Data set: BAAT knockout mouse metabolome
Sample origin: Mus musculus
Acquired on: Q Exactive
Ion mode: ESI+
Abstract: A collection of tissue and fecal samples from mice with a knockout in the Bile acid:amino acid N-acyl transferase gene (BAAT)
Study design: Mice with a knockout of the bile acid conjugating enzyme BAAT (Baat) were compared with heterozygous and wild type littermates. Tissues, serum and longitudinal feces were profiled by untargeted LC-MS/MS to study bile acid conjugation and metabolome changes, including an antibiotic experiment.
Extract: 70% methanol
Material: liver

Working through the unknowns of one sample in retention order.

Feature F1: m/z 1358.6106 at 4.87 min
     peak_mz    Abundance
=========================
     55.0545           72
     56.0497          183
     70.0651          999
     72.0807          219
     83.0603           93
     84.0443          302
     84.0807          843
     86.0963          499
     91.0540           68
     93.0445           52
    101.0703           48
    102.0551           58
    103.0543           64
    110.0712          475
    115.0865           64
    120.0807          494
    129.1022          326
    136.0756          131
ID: Fragments with one fitting formula: 86.0963 C5H12N+, 84.0807 C5H10N+, 70.0651 C4H8N+. No confident formula. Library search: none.

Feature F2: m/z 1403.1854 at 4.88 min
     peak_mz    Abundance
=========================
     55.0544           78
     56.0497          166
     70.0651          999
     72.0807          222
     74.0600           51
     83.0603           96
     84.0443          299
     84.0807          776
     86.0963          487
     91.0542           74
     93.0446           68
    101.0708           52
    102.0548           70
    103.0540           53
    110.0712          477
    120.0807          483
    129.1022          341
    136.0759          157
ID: Fragments with one fitting formula: 86.0963 C5H12N+, 84.0807 C5H10N+, 70.0651 C4H8N+. No confident formula. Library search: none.

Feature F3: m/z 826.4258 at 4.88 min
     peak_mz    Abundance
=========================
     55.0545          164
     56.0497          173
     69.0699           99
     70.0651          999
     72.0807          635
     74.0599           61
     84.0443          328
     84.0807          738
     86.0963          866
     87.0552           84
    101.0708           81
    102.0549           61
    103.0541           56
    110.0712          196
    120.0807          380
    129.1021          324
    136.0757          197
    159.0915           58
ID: Fragments with one fitting formula: 86.0963 C5H12N+, 84.0807 C5H10N+, 70.0651 C4H8N+. No confident formula. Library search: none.

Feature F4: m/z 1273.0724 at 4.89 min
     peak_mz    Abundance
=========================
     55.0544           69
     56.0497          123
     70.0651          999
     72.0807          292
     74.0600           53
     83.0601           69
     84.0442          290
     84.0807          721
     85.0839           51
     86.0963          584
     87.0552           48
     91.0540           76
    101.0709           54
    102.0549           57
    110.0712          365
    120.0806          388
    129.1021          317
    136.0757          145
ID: Fragments with one fitting formula: 86.0963 C5H12N+, 84.0807 C5H10N+, 70.0651 C4H8N+. No confident formula. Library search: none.

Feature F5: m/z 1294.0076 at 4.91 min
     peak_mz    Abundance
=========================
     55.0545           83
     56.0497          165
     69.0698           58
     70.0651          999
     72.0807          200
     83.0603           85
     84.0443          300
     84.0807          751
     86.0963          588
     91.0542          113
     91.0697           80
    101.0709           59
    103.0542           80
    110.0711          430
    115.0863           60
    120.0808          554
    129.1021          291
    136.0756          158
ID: Fragments with one fitting formula: 86.0963 C5H12N+, 84.0807 C5H10N+, 70.0651 C4H8N+. No confident formula. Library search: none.

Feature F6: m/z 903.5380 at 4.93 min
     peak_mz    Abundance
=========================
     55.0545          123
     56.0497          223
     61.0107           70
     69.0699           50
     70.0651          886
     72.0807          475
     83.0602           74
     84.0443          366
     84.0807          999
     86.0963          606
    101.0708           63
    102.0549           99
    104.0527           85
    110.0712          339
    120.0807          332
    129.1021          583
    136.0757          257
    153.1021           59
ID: Fragments with one fitting formula: 86.0963 C5H12N+, 84.0807 C5H10N+, 70.0651 C4H8N+. No confident formula. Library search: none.

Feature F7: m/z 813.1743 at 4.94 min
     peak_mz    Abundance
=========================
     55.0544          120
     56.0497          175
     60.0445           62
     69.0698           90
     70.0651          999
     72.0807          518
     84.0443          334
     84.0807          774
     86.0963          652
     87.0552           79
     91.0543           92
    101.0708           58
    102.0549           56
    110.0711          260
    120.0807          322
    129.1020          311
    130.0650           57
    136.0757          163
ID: Fragments with one fitting formula: 86.0963 C5H12N+, 84.0807 C5H10N+, 70.0651 C4H8N+. No confident formula. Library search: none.

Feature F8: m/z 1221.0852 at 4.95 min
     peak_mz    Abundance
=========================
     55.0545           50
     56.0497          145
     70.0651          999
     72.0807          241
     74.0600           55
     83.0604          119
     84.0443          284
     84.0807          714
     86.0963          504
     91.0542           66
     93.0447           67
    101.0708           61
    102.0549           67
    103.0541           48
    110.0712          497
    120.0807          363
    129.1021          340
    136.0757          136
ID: Fragments with one fitting formula: 86.0963 C5H12N+, 84.0807 C5H10N+, 70.0651 C4H8N+. No confident formula. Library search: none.
